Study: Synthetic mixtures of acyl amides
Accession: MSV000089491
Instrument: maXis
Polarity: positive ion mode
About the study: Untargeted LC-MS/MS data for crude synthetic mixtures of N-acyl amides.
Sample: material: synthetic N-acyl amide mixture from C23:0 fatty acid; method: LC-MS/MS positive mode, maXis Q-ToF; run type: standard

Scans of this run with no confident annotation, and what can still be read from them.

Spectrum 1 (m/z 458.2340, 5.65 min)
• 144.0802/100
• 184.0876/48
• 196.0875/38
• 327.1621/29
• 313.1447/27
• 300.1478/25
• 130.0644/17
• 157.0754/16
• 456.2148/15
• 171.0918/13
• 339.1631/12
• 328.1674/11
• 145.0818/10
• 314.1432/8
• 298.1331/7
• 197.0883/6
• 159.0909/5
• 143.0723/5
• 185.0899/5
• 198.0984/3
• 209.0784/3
Small ions: 171.0918 C11H11N2+, 157.0754 C10H9N2+, 144.0802 C10H10N+, 130.0644 C9H8N+.

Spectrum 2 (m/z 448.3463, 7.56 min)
• 126.0221/100 C2H8NO3S+
• 156.0769/16
• 110.0727/8
• 108.0100/8
• 121.0658/6
• 89.0583/5
Tentatively N-docosanoyltaurine, CCCCCCCCCCCCCCCCCCCCCC(=O)NCCS(=O)(=O)O or a related isomer (C24H49NO4S, [M+H]+). (p = 0.63).
Structure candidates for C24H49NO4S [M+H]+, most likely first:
N-docosanoyltaurine, CCCCCCCCCCCCCCCCCCCCCC(=O)NCCS(=O)(=O)O, p=0.63
none of these, p=0.37

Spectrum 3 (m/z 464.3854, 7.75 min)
• 156.0766/100 C6H10N3O2+
• 110.0705/89 C5H8N3+
• 464.3841/24 C27H50N3O3+ (precursor)
• 157.0805/10
• 405.2960/6
• 385.2956/5
• 277.1459/5
Likely His-C21:0, CCCCCCCCCCCCCCCCCCCCC(=O)NC(Cc1ncc[nH]1)C(=O)O or a close isomer (C27H49N3O3, [M+H]+). Class: Carboxylic acids and derivatives. (p = 0.85).
Structure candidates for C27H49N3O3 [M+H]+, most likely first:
His-C21:0, CCCCCCCCCCCCCCCCCCCCC(=O)NC(Cc1ncc[nH]1)C(=O)O, p=0.20
none of these, p=0.80

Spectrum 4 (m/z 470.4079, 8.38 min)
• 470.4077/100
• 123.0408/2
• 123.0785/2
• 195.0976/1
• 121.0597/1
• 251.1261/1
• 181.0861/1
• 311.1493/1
Composition C28H53N3NaO+; not identified further. Another ion of the same compound would help confirm this.

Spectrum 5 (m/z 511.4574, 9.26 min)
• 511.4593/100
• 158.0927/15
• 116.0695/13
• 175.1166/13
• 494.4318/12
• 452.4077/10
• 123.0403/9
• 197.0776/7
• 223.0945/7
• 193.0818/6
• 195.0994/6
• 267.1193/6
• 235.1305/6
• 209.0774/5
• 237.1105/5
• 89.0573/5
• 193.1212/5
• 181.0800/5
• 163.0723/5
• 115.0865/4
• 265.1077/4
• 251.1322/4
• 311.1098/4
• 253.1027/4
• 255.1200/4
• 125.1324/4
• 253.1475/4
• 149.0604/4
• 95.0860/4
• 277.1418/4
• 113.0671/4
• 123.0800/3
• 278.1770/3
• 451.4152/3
C29H59N4O3+; most likely C29H58N4O3 as [M+H]+. No structure assigned.

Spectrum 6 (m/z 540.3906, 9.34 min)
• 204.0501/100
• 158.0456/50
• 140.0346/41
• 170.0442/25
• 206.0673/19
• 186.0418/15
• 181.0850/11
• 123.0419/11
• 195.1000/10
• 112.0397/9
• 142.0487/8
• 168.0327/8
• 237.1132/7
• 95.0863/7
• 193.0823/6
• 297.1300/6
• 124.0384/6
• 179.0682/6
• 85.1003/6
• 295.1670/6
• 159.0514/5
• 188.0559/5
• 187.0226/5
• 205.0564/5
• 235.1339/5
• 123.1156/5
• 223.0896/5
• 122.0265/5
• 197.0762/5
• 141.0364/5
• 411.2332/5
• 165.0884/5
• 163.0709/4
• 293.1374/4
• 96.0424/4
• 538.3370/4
Small ions: 158.0456 C7H4N5+, 112.0397 C5H6NO2+, 85.1003 C6H13+.

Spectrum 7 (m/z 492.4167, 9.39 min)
• 156.0763/100 C6H10N3O2+
• 110.0706/91 C5H8N3+
• 136.0759/59 C8H10NO+
• 165.0551/35 C9H9O3+
• 182.0817/30 C9H12NO3+
• 492.4178/28 C29H54N3O3+ (precursor)
• 489.3636/12
• 157.0793/9
• 137.0812/8
• 166.0595/8
• 123.0420/7
• 277.1422/6
• 433.2185/6
• 111.0714/6
• 147.0448/6
• 119.0511/6
• 211.0949/5
• 446.4095/5 C28H52N3O+ (CH2O2 lost)
• 195.0995/5
• 209.0753/5
• 490.3944/5
• 471.3474/5
• 431.3727/4
• 489.2436/4
• 137.0579/4
• 261.1098/4
• 249.1117/4
• 293.1339/4
• 193.0857/4 C11H13O3+
• 163.0718/4
• 333.2060/4
• 281.0950/4
C29H54N3O3+; most likely C29H53N3O3 as [M+H]+. No structure assigned. Class: Carboxylic acids and derivatives. (p = 0.78)

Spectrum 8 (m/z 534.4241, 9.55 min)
• 534.4245/100 C29H57N3NaO4+ (precursor)
• 198.0844/17 C6H13N3NaO3+
• 517.3982/14 C29H54N2NaO4+ (NH3 lost)
• 152.0792/10 C5H11N3NaO+
• 531.3851/8
• 532.3911/5
• 518.3995/5
• 153.0621/4
• 181.0577/4 C6H10N2NaO3+
• 138.0535/2
• 491.4153/2 C28H56N2NaO3+ (HNCO lost)
• 137.0662/2
• 473.4069/1 C28H54N2NaO2+ (CH3NO2 lost)
• 199.0880/1
• 492.4229/1
• 155.0795/1 C5H12N2NaO2+
• 519.4087/1
• 123.0416/1
C29H57N3NaO4+; most likely C29H57N3O4 as [M+Na]+. No structure assigned. Class: Carboxylic acids and derivatives. (p = 0.89).
Structure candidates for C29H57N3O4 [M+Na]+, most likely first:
5-(carbamoylamino)-2-(tricosanoylamino)pentanoic acid, CCCCCCCCCCCCCCCCCCCCCCC(=O)NC(CCCNC(N)=O)C(=O)O (in silico), p=0.17
none of these, p=0.83

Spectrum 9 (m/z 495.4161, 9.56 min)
• 159.0763/100 C6H11N2O3+
• 113.0704/54 C5H9N2O+
• 156.0766/37
• 110.0706/23
• 251.1251/12
• 188.0685/11
• 123.0417/10
• 95.0855/10 C7H11+
• 492.4194/9
• 160.0801/9
• 493.2778/7
• 209.0802/7
• 493.3154/6
• 177.0878/6
• 193.0838/6
• 116.0704/6 C5H10NO2+
• 146.0585/5
• 207.0970/5
• 255.1225/5
• 205.1248/5
• 293.1431/5
• 123.1112/5
• 139.0757/5 C8H11O2+
• 493.4183/5
• 111.0706/5
• 115.0853/5 C5H11N2O+
• 81.0708/4
• 235.1322/4 C14H19O3+
• 85.0991/4
• 114.0542/4 C5H8NO2+
• 205.0890/4
• 195.0974/4
• 114.0716/4
• 157.0771/4
• 309.1685/4
• 83.0835/4
Ion formula probably C29H55N2O4+. Another ion of the same compound would help confirm this. (p = 0.73)

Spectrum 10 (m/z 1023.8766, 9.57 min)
• 495.4168/100
• 159.0761/66 C6H11N2O3+
• 496.4190/34
• 512.4423/21
• 513.4468/7
• 497.4199/6
• 113.0707/5 C5H9N2O+
• 451.4249/4
• 160.0798/4
• 477.4032/3
• 337.3443/2
• 115.0869/2
• 114.0534/2
• 176.1014/2
• 354.3727/2
• 534.4240/1
• 514.4523/1
• 535.4292/1
• 494.4284/1
Ion formula probably C58H115N6O8+. Another ion of the same compound would help confirm this. (p = 0.74)

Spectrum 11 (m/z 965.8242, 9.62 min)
• 130.0497/100 C5H8NO3+
• 483.4163/91 C28H55N2O4+
• 147.0762/38 C5H11N2O3+
• 148.0611/35 C5H10NO4+
• 484.4150/32 C32H54NO2+
• 129.0650/29 C5H9N2O2+
• 485.4094/12 C31H53N2O2+
• 465.4104/9
• 354.3721/9 C23H48NO+
• 466.3988/7 C27H52N3O3+
• 337.3494/7
• 137.0552/6 C3H9N2O4+
• 84.0436/5 C4H6NO+
• 197.0821/5 C11H9N4+
• 338.3558/4
• 251.1355/4
• 483.2436/4
• 102.0546/4
• 492.3805/4
• 211.0977/4
• 469.4014/4
• 497.2276/4
• 123.0405/4
• 313.1244/4
• 131.0540/3
• 293.1375/3
• 491.3779/3
• 513.3622/3
• 448.4347/3
C56H109N4O8+; most likely C28H54N2O4 as [2M+H]+. No structure assigned. Another ion of the same compound would help confirm this. (p = 0.79)

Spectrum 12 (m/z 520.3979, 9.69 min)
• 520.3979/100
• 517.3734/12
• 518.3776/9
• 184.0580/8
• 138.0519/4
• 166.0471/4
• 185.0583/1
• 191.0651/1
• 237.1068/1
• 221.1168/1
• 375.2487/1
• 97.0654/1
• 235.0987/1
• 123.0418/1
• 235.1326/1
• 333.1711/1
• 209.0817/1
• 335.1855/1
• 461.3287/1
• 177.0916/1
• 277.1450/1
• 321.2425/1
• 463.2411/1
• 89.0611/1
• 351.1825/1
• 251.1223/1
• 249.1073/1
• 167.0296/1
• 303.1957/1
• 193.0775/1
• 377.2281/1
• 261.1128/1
C29H55NNaO5+; most likely C29H55NO5 as [M+Na]+. No structure assigned.

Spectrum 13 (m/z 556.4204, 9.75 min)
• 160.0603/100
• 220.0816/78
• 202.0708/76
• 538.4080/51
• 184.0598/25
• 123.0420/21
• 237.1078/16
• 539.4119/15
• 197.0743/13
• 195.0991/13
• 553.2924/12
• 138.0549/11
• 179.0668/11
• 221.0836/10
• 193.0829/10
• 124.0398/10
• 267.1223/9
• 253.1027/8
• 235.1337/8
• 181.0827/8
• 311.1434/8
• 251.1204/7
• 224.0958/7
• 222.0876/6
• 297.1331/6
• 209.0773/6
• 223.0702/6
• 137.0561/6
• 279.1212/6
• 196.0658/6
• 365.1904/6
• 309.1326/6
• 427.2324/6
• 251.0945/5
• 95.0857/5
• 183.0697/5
Mass differences fit H2O to 538.4080. Small ions: 160.0603 C6H10NO4+, 138.0549 C7H8NO2+, 95.0857 C7H11+.

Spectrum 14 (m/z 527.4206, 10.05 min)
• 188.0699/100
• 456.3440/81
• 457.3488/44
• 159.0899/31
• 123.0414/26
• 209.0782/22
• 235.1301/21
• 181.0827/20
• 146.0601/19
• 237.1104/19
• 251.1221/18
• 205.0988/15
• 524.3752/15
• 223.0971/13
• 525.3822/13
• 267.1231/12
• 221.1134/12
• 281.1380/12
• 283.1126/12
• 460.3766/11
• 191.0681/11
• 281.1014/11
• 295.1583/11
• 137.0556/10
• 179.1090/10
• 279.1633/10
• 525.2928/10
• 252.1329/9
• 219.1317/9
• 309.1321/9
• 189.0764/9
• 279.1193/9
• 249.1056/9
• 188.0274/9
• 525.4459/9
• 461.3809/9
Ion formula probably C33H55N2O3+.

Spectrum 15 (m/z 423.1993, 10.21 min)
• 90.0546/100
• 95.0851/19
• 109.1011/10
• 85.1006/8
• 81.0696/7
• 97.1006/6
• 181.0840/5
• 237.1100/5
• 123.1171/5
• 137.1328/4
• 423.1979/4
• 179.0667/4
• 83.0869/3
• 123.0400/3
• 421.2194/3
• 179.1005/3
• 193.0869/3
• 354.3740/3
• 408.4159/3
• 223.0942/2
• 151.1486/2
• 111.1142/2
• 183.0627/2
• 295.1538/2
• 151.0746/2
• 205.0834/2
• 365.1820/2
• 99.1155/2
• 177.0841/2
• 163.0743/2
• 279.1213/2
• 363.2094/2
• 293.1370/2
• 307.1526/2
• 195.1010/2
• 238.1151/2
Small ions: 109.1011 C8H13+, 97.1006 C7H13+, 95.0851 C7H11+, 90.0546 C3H8NO2+, 85.1006 C6H13+, 81.0696 C6H9+.

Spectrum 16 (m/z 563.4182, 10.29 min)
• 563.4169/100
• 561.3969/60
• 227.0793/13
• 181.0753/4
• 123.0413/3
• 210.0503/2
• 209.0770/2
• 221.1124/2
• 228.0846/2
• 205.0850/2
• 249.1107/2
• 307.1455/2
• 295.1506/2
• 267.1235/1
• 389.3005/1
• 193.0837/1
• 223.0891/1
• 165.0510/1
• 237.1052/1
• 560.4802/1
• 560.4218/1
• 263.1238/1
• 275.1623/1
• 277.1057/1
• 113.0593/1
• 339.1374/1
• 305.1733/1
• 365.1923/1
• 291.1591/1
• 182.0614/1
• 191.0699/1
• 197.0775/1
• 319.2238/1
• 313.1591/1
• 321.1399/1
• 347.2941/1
Composition C34H56N2NaO3+; not identified further. Another ion of the same compound would help confirm this.
